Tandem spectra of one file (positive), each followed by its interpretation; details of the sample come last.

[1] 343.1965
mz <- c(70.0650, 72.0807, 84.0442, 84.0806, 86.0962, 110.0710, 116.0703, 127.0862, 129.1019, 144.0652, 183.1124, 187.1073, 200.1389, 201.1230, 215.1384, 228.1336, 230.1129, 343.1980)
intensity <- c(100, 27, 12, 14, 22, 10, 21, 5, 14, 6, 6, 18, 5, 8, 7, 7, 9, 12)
ion <- c("C4H8N+", "C4H10N+", "C4H6NO+", "C5H10N+", "C5H12N+", "C5H8N3+", "C5H10NO2+", "C6H11N2O+", "C6H13N2O+", "C6H10NO3+", "C9H15N2O2+", "C8H15N2O3+", "C9H18N3O2+", "C9H17N2O3+", "C10H19N2O3+", "C10H18N3O3+", "C9H16N3O4+", "C15H27N4O5+ (precursor)")
ID: [M+H]+ of C15H26N4O5; a weak lead is Leu-Asn-Pro, CC(C)CC(N)C(=O)NC(CC(N)=O)C(=O)N1CCCC1C(=O)O or something close to it. Estimated probability 0.51. Retention 0.8 min.
Ranked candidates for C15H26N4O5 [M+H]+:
  Leu-Asn-Pro, CC(C)CC(N)C(=O)NC(CC(N)=O)C(=O)N1CCCC1C(=O)O, p=0.06
  Gln-Val-Pro, CC(C)C(NC(=O)C(N)CCC(N)=O)C(=O)N1CCCC1C(=O)O, p=0.04
  Asn-Ile-Pro, CCC(C)C(NC(=O)C(N)CC(N)=O)C(=O)N1CCCC1C(=O)O, p=0.04
  none of these, p=0.86

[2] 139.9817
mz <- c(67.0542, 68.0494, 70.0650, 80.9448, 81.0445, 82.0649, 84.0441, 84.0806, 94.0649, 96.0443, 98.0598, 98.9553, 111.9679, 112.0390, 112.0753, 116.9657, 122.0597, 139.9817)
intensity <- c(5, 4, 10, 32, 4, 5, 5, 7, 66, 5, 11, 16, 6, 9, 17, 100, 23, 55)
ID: Likely inorganic or metal-containing ion. Estimated probability 0.80. Retention 0.8 min.

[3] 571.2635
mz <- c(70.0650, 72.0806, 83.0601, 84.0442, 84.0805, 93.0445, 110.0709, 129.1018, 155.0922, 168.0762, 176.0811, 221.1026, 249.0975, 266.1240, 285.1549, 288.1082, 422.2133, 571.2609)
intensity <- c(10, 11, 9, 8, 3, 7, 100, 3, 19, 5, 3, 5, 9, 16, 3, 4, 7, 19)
ion <- c("C4H8N+", "C4H10N+", "C4H7N2+", "C4H6NO+", NA, "C5H5N2+", "C5H8N3+", NA, "C6H11N4O+", "C7H10N3O2+", NA, "C10H13N4O2+", "C11H13N4O3+", "C11H16N5O3+", NA, NA, "C18H28N7O5+", "C23H39N8O7S+ (precursor)")
ID: [M+H]+ of C23H38N8O7S; a weak lead is CSCCC(NC(=O)C(NC(=O)CNC(=O)C(CCC(N)=O)NC(=O)C(N)Cc1cnc[nH]1)C(C)C)C(=O)O or something close to it. Estimated probability 0.63. Retention 0.8 min.
Ranked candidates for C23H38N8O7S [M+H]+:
  CSCCC(NC(=O)C(NC(=O)CNC(=O)C(CCC(N)=O)NC(=O)C(N)Cc1cnc[nH]1)C(C)C)C(=O)O, p=0.63
  none of these, p=0.37

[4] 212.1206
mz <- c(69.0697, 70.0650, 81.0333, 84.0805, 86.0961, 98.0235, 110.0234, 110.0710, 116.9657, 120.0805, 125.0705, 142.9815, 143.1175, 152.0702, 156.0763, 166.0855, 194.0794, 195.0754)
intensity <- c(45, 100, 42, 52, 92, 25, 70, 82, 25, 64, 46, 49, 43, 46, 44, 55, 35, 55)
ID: By mass alone: 120.0805 C8H10N+, 110.0710 C5H8N3+, 86.0961 C5H12N+, 84.0805 C5H10N+, 70.0650 C4H8N+, 69.0697 C5H9+. Possible markers: 120.0805 (phenylalanine immonium), 110.0710 (histidine immonium), 86.0961 (leucine or isoleucine immonium). No formula scored well. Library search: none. Retention 0.8 min.

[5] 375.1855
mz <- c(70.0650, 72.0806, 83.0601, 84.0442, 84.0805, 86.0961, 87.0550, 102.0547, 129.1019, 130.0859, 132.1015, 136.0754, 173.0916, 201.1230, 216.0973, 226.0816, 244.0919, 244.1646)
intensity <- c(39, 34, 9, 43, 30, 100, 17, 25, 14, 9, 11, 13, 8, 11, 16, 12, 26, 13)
ion <- c("C4H8N+", "C4H10N+", "C4H7N2+", "C4H6NO+", "C5H10N+", "C5H12N+", "C3H7N2O+", "C4H8NO2+", "C6H13N2O+", "C6H12NO2+", "C6H14NO2+", "C8H10NO+", "C7H13N2O3+", "C9H17N2O3+", "C8H14N3O4+", "C9H12N3O4+", "C9H14N3O5+", "C11H22N3O3+")
ID: Ion C15H27N4O7+, likely [M+H]+ of C15H26N4O7; structure open. Estimated probability 0.78. Retention 0.9 min.
Ranked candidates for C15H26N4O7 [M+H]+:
  Gln-Asp-Ile, CCC(C)C(NC(=O)C(CC(=O)O)NC(=O)C(N)CCC(N)=O)C(=O)O, p=0.07
  Asn-Glu-Ile, CCC(C)C(NC(=O)C(CCC(=O)O)NC(=O)C(N)CC(N)=O)C(=O)O, p=0.03
  none of these, p=0.90

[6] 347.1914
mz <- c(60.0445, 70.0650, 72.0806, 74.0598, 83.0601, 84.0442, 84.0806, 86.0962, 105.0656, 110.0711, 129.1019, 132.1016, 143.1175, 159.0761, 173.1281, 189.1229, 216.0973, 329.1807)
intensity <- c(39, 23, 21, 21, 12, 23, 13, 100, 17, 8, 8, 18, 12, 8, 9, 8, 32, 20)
ion <- c("C2H6NO+", "C4H8N+", "C4H10N+", "C3H8NO+", "C4H7N2+", "C4H6NO+", "C5H10N+", "C5H12N+", "C3H9N2O2+", "C5H8N3+", "C6H13N2O+", "C6H14NO2+", "C7H15N2O+", "C6H11N2O3+", "C8H17N2O2+", "C8H17N2O3+", "C8H14N3O4+", "C14H25N4O5+ (loss of H2O)")
ID: [M+H]+ of C14H26N4O6; a weak lead is Ser-Gln-Ile, CCC(C)C(NC(=O)C(CCC(N)=O)NC(=O)C(N)CO)C(=O)O or something close to it. Estimated probability 0.52. Retention 0.9 min.
Ranked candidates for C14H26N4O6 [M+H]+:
  Ser-Gln-Ile, CCC(C)C(NC(=O)C(CCC(N)=O)NC(=O)C(N)CO)C(=O)O, p=0.13
  Ser-Gln-Leu, CC(C)CC(NC(=O)C(CCC(N)=O)NC(=O)C(N)CO)C(=O)O, p=0.10
  none of these, p=0.77

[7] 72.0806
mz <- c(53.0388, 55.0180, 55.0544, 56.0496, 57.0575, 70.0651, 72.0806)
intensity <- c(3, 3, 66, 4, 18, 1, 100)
ion <- c(NA, NA, "C4H7+ (loss of NH3)", "C3H6N+ (loss of CH4)", NA, NA, "C4H10N+ (precursor)")
ID: Ion formula C4H10N+; adduct and structure open. Possibly formed in the source. Estimated probability 1.00. Retention 0.9 min.

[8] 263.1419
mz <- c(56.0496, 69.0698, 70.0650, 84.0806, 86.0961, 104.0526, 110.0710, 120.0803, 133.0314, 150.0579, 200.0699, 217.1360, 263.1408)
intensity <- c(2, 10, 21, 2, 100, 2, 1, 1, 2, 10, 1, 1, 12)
ion <- c(NA, "C5H9+", "C4H8N+", NA, "C5H12N+", NA, NA, NA, NA, "C5H12NO2S+", NA, NA, "C11H23N2O3S+ (precursor)")
ID: Ion C11H23N2O3S+, likely [M+H]+ of C11H22N2O3S; structure open. Estimated probability 0.94. Retention 0.9 min.
Ranked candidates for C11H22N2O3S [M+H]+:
  Leu-met, CSCCC(NC(=O)C(N)CC(C)C)C(=O)O, p=0.17
  H-Ile-Met-OH, CCC(C)C(N)C(=O)NC(CCSC)C(=O)O, p=0.07
  none of these, p=0.76

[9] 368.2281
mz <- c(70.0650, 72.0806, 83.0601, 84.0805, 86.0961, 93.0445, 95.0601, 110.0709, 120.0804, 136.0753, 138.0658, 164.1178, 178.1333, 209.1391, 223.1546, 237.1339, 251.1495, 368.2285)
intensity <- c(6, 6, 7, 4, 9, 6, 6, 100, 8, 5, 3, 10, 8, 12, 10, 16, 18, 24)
ion <- c("C4H8N+", "C4H10N+", "C4H7N2+", "C5H10N+", "C5H12N+", "C5H5N2+", "C5H7N2+", "C5H8N3+", "C8H10N+", "C8H10NO+", NA, "C9H14N3+", "C10H16N3+", "C10H17N4O+", "C11H19N4O+", "C11H17N4O2+", "C12H19N4O2+", "C17H30N5O4+ (precursor)")
ID: Ion C17H30N5O4+, likely [M+H]+ of C17H29N5O4; structure open. Estimated probability 0.99. Retention 0.9 min.
Ranked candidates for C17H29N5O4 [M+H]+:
  CC(C)CC(NC(=O)C(NC(=O)C(N)Cc1cnc[nH]1)C(C)C)C(=O)O, p=0.12
  CCC(C)C(NC(=O)C(NC(=O)C(N)Cc1cnc[nH]1)C(C)C)C(=O)O, p=0.09
  none of these, p=0.79

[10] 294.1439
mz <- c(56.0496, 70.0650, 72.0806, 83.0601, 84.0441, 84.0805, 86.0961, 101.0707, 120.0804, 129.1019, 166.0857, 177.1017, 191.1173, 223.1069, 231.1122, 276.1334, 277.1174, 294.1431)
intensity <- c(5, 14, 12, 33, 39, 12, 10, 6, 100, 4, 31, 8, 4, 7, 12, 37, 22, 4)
ion <- c("C3H6N+", "C4H8N+", "C4H10N+", "C4H7N2+", "C4H6NO+", "C5H10N+", "C5H12N+", "C4H9N2O+", "C8H10N+", NA, "C9H12NO2+", "C10H13N2O+", "C11H15N2O+", "C11H15N2O3+ (loss of C3H5NO)", "C13H15N2O2+ (loss of CH5NO2)", "C14H18N3O3+ (loss of H2O)", "C14H17N2O4+ (loss of NH3)", "C14H20N3O4+ (precursor)")
ID: [M+H]+ of C14H19N3O4; a weak lead is Gln-Phe, NC(=O)CCC(N)C(=O)NC(Cc1ccccc1)C(=O)O or something close to it. Class: Carboxylic acids and derivatives. Estimated probability 0.68. Retention 0.9 min.
Ranked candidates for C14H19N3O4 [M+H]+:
  Gln-Phe, NC(=O)CCC(N)C(=O)NC(Cc1ccccc1)C(=O)O, p=0.68
  none of these, p=0.32

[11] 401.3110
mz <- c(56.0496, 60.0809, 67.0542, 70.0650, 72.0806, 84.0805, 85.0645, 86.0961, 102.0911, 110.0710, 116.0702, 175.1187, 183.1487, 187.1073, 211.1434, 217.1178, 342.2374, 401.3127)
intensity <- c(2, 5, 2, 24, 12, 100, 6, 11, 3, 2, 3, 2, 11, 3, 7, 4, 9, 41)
ion <- c(NA, "C3H10N+", NA, "C4H8N+", "C4H10N+", "C5H10N+", "C5H9O+", "C5H12N+", NA, NA, NA, NA, "C10H19N2O+", NA, "C11H19N2O2+", NA, "C17H32N3O4+ (loss of C3H9N)", "C20H41N4O4+ (precursor)")
ID: Best ion formula, uncertain: C20H41N4O4+. Estimated probability 0.74. Retention 0.9 min.

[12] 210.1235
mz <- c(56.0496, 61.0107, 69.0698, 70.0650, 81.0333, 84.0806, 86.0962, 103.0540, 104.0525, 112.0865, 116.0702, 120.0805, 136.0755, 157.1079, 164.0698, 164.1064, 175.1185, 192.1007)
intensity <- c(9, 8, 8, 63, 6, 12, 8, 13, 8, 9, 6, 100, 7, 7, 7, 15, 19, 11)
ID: By mass alone: 164.1064 C10H14NO+, 136.0755 C8H10NO+, 120.0805 C8H10N+, 116.0702 C5H10NO2+, 112.0865 C5H10N3+, 103.0540 C8H7+, 86.0962 C5H12N+, 84.0806 C5H10N+, 81.0333 C5H5O+, 70.0650 C4H8N+, 69.0698 C5H9+, 56.0496 C3H6N+. Possible markers: 120.0805 (phenylalanine immonium), 70.0650 (proline immonium). Candidate ion formulas, none certain: C10H16N3O2+ 0.11. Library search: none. Retention 0.9 min.

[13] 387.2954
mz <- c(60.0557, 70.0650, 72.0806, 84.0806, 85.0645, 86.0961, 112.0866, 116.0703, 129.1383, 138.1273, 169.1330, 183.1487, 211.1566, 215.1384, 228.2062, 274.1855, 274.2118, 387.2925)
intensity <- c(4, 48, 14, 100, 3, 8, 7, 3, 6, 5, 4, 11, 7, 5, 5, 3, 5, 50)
ion <- c(NA, "C4H8N+", "C4H10N+", "C5H10N+", NA, "C5H12N+", "C5H10N3+", NA, "C7H17N2+", "C9H16N+", NA, "C10H19N2O+", NA, "C10H19N2O3+", "C12H26N3O+", NA, "C13H28N3O3+", "C19H39N4O4+ (precursor)")
ID: Ion C19H39N4O4+, likely [M+H]+ of C19H38N4O4; structure open. Estimated probability 0.86. Retention 1.0 min.
Ranked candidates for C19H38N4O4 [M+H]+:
  CCC(C)C(NC(=O)C(NC(=O)C(N)CCCCN(C)C)C(C)C)C(=O)O (in silico), p=0.05
  CC(C)CC(NC(=O)C(NC(=O)C(N)CCCCN(C)C)C(C)C)C(=O)O (in silico), p=0.05
  none of these, p=0.90

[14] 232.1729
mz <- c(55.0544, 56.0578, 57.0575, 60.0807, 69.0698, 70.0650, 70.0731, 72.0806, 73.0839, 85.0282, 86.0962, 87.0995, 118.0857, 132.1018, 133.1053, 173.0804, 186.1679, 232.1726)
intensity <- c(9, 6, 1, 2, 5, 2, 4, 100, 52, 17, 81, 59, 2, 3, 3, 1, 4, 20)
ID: [M+H]+ of C11H22N2O3; a weak lead is ValylIsoleucine, CCC(C)C(NC(=O)C(N)C(C)C)C(=O)O or something close to it. The selected precursor is its M+1 isotope peak. Estimated probability 0.51. Retention 1.0 min.

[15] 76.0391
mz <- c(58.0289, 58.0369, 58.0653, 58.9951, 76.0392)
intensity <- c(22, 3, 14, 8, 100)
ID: [M+H]+ of C2H5NO2; best candidate, uncertain: Glycine, NCC(=O)O. Retention 1.0 min.

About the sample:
Sample origin: Mus musculus
MS platform: Q Exactive
Study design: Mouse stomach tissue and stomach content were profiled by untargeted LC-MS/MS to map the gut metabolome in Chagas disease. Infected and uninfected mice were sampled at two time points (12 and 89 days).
Health: uninfected
Time: 12 days
Method: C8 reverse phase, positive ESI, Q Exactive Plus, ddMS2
Stomach position: left
Material: stomach tissue
Title: Mice GIMap Stomach Positive
